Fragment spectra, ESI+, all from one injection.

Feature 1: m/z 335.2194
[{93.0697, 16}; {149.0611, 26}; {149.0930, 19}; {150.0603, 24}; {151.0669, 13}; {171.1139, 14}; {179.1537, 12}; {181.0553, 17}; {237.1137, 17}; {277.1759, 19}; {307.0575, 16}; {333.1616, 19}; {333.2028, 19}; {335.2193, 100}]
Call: Best ion formula, uncertain: C18H32NaO4+. Another ion of the same compound would help confirm this. RT 3.8 min.

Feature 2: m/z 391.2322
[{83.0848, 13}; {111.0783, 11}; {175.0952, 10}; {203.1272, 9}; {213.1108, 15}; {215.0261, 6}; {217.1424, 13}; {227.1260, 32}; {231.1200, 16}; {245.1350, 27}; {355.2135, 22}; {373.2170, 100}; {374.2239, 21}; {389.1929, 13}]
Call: Best ion formula, uncertain: C20H31N4O4+. A better scan would help confirm this. RT 3.8 min.

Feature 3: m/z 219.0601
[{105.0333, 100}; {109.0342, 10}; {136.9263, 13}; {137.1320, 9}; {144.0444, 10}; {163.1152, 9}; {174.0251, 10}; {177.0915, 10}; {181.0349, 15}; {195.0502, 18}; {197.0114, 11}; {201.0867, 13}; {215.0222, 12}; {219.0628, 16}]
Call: No confident match or formula. RT 3.8 min.

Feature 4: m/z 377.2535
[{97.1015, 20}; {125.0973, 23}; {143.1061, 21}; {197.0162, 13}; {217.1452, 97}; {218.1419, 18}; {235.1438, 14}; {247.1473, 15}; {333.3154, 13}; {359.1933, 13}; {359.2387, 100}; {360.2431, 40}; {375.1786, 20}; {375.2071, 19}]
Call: The ion is C19H37O7+. A better scan would help confirm this. RT 3.8 min.

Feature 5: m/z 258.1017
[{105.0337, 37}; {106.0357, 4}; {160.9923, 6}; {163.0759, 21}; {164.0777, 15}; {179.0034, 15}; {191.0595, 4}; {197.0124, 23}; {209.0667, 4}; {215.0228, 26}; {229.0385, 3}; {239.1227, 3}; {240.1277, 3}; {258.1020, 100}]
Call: Probably not a sample metabolite as such: calcium adduct ion, CaC10H20NO4+. Confidence 0.52. RT 3.9 min.

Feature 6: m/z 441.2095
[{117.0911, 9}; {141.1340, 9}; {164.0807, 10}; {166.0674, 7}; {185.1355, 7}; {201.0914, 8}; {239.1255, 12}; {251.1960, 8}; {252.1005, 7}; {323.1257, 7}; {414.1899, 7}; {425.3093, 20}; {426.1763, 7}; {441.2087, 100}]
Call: The ion is C20H34NaO9+. Another ion of the same compound would help confirm this. RT 3.9 min.

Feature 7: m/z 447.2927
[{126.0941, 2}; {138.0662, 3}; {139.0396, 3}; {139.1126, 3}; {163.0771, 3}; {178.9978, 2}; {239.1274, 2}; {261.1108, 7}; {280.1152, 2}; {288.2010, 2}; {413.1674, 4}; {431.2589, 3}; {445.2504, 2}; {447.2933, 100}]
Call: Small ions: 139.0396 C7H7O3+. RT 3.9 min.

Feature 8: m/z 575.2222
[{261.1091, 49} C13H18NaO4+; {262.1119, 6}; {337.1051, 100}; {338.1070, 20}]
Call: Best ion formula, uncertain: C31H36NaO9+. Confidence 0.60. RT 3.9 min.

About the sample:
Source: Homo sapiens
Acquired on: maXis
Preparation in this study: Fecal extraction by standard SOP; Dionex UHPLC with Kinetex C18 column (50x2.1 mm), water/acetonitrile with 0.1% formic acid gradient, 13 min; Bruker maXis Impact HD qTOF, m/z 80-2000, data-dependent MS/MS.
Material: feces
Project: Danone fermentation study
